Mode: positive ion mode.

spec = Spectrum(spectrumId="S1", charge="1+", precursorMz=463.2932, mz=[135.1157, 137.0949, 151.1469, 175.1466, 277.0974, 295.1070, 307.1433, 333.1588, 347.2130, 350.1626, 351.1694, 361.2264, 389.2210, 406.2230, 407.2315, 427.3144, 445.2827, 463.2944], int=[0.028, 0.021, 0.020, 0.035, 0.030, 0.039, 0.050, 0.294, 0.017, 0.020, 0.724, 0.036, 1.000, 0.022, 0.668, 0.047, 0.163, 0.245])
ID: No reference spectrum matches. Formula candidates: C27H44O4P+ 0.55. Assuming C27H44O4P+: assigned ions: 445.2827 C27H42O3P+, 407.2315 C23H36O4P+, 389.2210 C23H34O3P+, 351.1694 C19H28O4P+, 333.1588 C19H26O3P+, 307.1433 C17H24O3P+. Neutral losses: H2O to 445.2827, C4H8 to 407.2315. Observed at 1253 s.

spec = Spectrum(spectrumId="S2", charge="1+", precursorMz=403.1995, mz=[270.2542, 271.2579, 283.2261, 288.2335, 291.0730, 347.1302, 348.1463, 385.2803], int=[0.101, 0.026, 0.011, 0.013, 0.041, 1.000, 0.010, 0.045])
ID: Tentative composition C23H32O4P+. A better scan would help confirm this. Some main peaks are unassigned, so the spectrum may be mixed. Observed at 1360 s.

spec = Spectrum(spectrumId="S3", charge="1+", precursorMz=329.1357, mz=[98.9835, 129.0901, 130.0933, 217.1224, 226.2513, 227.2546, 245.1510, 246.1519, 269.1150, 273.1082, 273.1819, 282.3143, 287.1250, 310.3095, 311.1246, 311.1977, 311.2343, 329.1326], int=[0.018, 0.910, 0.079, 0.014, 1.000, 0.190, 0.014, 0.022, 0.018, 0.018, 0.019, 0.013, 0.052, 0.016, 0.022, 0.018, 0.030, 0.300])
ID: Tentative composition C19H21O5+. A better scan would help confirm this. Observed at 1360 s.

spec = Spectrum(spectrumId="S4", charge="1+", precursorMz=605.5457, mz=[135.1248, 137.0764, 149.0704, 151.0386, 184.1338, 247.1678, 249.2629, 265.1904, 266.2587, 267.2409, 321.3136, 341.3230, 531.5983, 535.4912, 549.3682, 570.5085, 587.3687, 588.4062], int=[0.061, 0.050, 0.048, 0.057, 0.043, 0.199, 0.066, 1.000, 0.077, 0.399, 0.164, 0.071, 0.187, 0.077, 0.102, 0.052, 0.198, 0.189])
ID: Ion formula C39H73O4+; adduct and structure open. A better scan would help confirm this. Observed at 1370 s.

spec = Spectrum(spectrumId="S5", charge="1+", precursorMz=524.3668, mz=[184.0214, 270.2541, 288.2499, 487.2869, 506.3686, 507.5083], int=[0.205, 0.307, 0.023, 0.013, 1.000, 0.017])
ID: Ion formula C26H55NO7P+; adduct and structure open. Some main peaks are unassigned, so the spectrum may be mixed. Observed at 1281 s.

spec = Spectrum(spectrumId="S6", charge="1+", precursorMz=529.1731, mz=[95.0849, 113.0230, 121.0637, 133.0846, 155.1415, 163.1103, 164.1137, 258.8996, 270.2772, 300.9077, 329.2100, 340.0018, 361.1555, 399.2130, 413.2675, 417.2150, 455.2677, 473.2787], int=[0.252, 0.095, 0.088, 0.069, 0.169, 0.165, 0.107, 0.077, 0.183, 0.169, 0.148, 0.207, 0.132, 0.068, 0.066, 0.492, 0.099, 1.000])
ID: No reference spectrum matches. No formula scored well. Low-mass fragments fit 163.1103 C11H15O+, 155.1415 C10H19O+, 133.0846 C6H13O3+, 121.0637 C8H9O+, 113.0230 C5H5O3+, 95.0849 C7H11+. Observed at 1336 s.

spec = Spectrum(spectrumId="S7", charge="1+", precursorMz=554.4368, mz=[104.0700, 109.1005, 122.0804, 123.1160, 153.0901, 197.1887, 270.2771, 295.1884, 324.2148, 354.2250, 356.2409, 368.2404, 372.2351, 413.2649, 506.4173, 510.4113, 536.4304, 554.4377], int=[0.063, 0.009, 0.010, 0.008, 0.008, 0.011, 0.020, 0.583, 0.053, 0.065, 0.009, 0.016, 0.441, 0.013, 0.046, 0.016, 0.022, 1.000], label=["C4H10NO2+", "", "", "", "", "", "", "C17H27O4+", "C18H30NO4+", "C19H32NO5+", "", "", "C19H34NO6+ (loss of C13H26)", "", "C31H56NO4+ (loss of CH4O2)", "", "", "precursor"])
ID: Tentative composition C32H60NO6+. A better scan would help confirm this. Observed at 1209 s.

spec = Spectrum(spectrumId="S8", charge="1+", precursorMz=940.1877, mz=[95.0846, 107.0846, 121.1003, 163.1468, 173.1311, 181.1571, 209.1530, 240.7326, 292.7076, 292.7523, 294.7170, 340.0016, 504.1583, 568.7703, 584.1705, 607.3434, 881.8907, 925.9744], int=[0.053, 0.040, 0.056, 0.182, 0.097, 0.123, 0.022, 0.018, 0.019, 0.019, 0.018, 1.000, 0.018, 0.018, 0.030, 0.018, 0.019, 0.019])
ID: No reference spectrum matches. No formula scored well. Low-mass fragments fit 173.1311 C13H17+, 163.1468 C12H19+, 121.1003 C9H13+, 95.0846 C7H11+. Observed at 1321 s.

spec = Spectrum(spectrumId="S9", charge="1+", precursorMz=370.3285, mz=[106.0855, 169.0999, 309.2766, 352.3184, 370.3288], int=[1.000, 0.011, 0.388, 0.067, 0.281], label=["C4H12NO2+", "", "C20H37O2+ (loss of C2H7NO)", "C22H42NO2+ (loss of H2O)", "precursor"])
ID: Likely the lipid FA 18:1 amide of diethanolamine (C22H43NO3, [M+H]+). Observed at 1246 s.

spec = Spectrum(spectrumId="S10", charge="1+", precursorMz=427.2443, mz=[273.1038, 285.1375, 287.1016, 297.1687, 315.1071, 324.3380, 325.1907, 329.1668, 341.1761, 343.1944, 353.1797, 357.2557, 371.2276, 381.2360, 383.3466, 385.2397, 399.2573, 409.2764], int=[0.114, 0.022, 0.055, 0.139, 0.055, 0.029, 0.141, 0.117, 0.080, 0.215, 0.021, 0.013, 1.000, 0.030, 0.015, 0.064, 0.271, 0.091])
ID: Ion formula C26H35O5+; adduct and structure open. A better scan would help confirm this. Some main peaks are unassigned, so the spectrum may be mixed. Observed at 1330 s.

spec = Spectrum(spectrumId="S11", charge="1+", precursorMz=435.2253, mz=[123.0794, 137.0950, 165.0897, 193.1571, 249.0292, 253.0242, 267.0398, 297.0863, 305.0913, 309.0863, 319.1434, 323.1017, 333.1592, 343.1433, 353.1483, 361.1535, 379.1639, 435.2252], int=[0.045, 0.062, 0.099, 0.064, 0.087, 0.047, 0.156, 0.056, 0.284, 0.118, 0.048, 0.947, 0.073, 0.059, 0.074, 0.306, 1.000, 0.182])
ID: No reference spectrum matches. Formula candidates: C24H36O5P+ 0.59. If right, neutral C24H35O5P, [M+H]+. Assuming C24H36O5P+: main product ions: 379.1639 C20H28O5P+, 361.1535 C20H26O4P+, 353.1483 C18H26O5P+, 333.1592 C19H26O3P+, 323.1017 C16H20O5P+, 319.1434 C18H24O3P+, 309.0863 C15H18O5P+, 305.0913 C16H18O4P+, 297.0863 C14H18O5P+, 267.0398 C12H12O5P+, 253.0242 C11H10O5P+, 249.0292 C12H10O4P+, 193.1571 C13H21O+, 165.0897 C10H13O2+, 137.0950 C9H13O+, 123.0794 C8H11O+. Neutral losses: C4H8 to 379.1639. Observed at 1216 s.

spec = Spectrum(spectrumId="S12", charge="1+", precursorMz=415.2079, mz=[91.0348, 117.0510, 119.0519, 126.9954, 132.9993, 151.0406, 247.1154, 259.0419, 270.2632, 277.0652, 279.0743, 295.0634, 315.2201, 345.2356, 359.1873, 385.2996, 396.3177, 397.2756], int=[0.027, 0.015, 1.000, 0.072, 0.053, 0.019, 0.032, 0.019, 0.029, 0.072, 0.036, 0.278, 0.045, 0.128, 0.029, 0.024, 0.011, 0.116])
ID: Tentative composition C24H31O6+. A better scan would help confirm this. Some main peaks are unassigned, so the spectrum may be mixed. Observed at 1358 s.

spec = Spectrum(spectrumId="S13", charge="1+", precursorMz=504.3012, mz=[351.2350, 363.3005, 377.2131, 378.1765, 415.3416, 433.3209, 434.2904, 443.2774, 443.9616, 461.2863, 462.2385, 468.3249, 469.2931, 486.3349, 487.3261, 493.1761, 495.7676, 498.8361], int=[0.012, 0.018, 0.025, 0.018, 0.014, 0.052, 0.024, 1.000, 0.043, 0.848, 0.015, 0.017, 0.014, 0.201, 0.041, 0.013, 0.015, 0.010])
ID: Ion formula C23H48NNaO7P+; adduct and structure open. A better scan would help confirm this. Observed at 1325 s.

spec = Spectrum(spectrumId="S14", charge="1+", precursorMz=344.3493, mz=[101.0591, 106.0855, 270.2773, 288.2876, 344.3496], int=[0.015, 0.018, 0.150, 1.000, 0.412], label=["", "", "C17H36NO+ (loss of C4H10O)", "C17H38NO2+ (loss of C4H8)", "precursor"])
ID: Tentative composition C21H46NO2+. Observed at 1323 s.

spec = Spectrum(spectrumId="S15", charge="1+", precursorMz=470.3442, mz=[106.0853, 155.0691, 226.2518, 244.2616, 270.1320, 270.2769, 288.1417, 288.2868, 298.3061, 316.3187, 452.3328, 470.3432], int=[0.011, 0.021, 0.015, 0.024, 0.147, 0.871, 0.147, 0.057, 0.010, 0.015, 0.340, 1.000], label=["", "", "", "", "C13H20NO5+", "C17H36NO+", "C13H22NO6+ (loss of C13H26)", "C17H38NO2+ (loss of C9H10O4)", "", "", "C26H46NO5+ (loss of H2O)", "precursor"])
ID: Tentative composition C26H48NO6+. A better scan would help confirm this. Observed at 1236 s.

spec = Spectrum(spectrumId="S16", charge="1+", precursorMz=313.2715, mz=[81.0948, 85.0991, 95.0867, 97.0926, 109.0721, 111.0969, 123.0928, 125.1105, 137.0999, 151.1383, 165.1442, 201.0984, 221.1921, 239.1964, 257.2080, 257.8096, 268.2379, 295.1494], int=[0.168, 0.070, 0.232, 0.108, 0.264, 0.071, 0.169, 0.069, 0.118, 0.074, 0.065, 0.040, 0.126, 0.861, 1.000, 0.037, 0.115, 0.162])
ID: Tentative composition C19H37O3+. Some main peaks are unassigned, so the spectrum may be mixed. Observed at 1309 s.

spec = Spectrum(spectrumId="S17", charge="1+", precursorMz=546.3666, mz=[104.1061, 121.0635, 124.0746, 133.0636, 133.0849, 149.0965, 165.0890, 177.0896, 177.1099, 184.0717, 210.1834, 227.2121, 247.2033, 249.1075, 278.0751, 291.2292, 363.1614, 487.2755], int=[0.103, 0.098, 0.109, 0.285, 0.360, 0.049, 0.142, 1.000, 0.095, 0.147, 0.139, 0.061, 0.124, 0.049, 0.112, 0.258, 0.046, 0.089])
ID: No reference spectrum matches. No formula scored well. Low-mass fragments fit 133.0849 C6H13O3+, 124.0746 C7H10NO+, 121.0635 C8H9O+, 104.1061 C5H14NO+. Observed at 1365 s.

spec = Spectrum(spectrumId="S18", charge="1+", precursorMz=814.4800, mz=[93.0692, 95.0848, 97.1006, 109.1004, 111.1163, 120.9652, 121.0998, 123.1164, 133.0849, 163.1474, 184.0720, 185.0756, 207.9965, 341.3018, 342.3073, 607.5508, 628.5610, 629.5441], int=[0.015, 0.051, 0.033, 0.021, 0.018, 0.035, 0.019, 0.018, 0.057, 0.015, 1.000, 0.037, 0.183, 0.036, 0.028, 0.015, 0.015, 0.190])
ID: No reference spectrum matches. No formula scored well. Low-mass fragments fit 133.0849 C6H13O3+, 95.0848 C7H11+. Observed at 1354 s.

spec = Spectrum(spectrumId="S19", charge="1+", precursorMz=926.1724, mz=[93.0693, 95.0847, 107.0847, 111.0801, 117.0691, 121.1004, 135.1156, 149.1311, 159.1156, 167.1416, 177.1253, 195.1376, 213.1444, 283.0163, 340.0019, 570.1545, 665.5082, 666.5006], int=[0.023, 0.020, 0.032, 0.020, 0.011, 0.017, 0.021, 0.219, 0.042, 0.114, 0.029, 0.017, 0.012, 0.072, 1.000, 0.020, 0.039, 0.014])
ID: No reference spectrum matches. No formula scored well. Low-mass fragments fit 167.1416 C11H19O+, 149.1311 C11H17+. Observed at 1258 s.

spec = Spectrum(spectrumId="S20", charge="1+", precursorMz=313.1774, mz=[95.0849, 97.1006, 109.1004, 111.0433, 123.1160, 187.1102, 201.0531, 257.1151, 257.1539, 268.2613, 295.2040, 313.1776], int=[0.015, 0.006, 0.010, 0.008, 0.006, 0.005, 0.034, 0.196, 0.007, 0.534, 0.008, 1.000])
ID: Tentative composition C20H25O3+. Observed at 1244 s.

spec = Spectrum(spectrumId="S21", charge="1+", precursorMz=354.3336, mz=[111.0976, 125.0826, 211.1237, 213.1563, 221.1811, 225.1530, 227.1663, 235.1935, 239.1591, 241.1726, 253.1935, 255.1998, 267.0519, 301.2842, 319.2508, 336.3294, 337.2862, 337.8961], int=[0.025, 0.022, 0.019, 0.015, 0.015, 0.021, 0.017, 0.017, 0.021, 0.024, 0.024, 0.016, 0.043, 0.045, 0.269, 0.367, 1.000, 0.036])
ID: Tentative composition C22H44NO2+. A better scan would help confirm this. Some main peaks are unassigned, so the spectrum may be mixed. Observed at 1269 s.

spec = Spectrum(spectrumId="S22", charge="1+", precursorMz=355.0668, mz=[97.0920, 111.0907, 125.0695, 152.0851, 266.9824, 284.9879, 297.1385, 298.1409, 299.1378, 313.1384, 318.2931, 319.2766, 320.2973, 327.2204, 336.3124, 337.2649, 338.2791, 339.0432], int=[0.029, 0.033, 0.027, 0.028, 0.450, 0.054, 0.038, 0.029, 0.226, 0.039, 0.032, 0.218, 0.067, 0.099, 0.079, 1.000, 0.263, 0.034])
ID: Reads as siloxane background ion. A better scan would help confirm this. Observed at 1243 s.

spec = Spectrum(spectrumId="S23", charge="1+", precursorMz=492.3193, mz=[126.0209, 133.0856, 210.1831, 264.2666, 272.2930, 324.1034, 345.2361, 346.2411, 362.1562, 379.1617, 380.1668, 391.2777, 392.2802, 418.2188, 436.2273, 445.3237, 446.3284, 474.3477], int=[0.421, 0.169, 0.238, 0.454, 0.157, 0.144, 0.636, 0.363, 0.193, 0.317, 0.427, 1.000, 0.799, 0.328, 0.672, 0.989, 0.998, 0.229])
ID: Tentative composition C28H47NO4P+. This ion alone may not settle the call. Observed at 1309 s.

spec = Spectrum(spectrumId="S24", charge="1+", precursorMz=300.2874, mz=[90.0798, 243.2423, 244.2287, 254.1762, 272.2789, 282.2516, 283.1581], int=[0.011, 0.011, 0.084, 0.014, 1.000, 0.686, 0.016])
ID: Tentative composition C18H38NO2+. A better scan would help confirm this. Some main peaks are unassigned, so the spectrum may be mixed. Observed at 1232 s.

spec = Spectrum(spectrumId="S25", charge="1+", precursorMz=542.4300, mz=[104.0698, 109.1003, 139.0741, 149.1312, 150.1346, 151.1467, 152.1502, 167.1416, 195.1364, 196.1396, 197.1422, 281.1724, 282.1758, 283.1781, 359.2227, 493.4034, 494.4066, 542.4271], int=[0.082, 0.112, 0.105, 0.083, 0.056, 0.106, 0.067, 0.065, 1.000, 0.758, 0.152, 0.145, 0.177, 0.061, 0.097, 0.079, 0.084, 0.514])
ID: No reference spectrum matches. No formula scored well. Low-mass fragments fit 167.1416 C11H19O+, 151.1467 C11H19+, 149.1312 C11H17+, 109.1003 C8H13+, 104.0698 C4H10NO2+. Observed at 1208 s.

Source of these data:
Organism or sample type: Homo sapiens
Instrument: LTQ Orbitrap Velos
Study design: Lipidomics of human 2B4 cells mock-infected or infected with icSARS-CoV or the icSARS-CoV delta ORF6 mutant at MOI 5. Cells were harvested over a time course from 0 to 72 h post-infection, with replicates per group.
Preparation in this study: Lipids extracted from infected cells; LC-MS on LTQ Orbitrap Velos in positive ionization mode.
Run details: strain: 2B4; treatment: icSARS-CoV delta ORF6 mutant infection; material: cells; dose: MOI 5; time: 72 h post-infection; method: lipidomics, positive ionization, LTQ Orbitrap Velos
Study: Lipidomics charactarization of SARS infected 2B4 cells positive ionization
